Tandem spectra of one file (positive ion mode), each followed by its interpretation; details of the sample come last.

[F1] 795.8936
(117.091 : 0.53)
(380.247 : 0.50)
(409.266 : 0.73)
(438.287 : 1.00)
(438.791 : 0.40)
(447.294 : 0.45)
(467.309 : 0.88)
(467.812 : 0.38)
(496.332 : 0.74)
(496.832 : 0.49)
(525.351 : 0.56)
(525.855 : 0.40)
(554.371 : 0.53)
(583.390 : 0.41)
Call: Not annotated. tR 9.8 min.

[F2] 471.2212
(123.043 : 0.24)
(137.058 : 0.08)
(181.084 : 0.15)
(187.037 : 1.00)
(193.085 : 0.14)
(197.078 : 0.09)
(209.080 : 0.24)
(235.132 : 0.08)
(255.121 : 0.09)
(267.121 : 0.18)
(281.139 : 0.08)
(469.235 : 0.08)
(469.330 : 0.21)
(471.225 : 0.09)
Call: Not annotated. tR 8.3 min.

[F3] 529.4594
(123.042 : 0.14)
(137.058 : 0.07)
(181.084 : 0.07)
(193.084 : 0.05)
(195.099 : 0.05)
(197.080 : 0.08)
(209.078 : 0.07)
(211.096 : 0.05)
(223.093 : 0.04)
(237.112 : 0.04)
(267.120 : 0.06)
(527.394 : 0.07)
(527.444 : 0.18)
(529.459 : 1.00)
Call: Not annotated. tR 9.9 min.

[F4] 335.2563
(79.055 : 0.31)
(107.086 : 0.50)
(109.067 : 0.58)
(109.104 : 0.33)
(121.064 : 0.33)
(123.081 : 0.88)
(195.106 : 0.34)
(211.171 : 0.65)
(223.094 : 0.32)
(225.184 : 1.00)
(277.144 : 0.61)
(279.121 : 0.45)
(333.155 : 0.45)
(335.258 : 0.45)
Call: Ion formula C19H36NaO3+; adduct and structure open. This ion alone may not settle the call. tR 8.3 min.

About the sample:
Source: Mus musculus
Mass spectrometer: maXis
Preparation in this study: Fecal samples extracted with methanol; C18 reversed-phase UHPLC, Bruker maXis Impact, positive polarity LC-MS/MS.
Material: feces
Extract: methanol
Method: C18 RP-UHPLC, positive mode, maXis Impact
Study: SEED Mouse Fecal
Tags: mouse, fecal, SEED
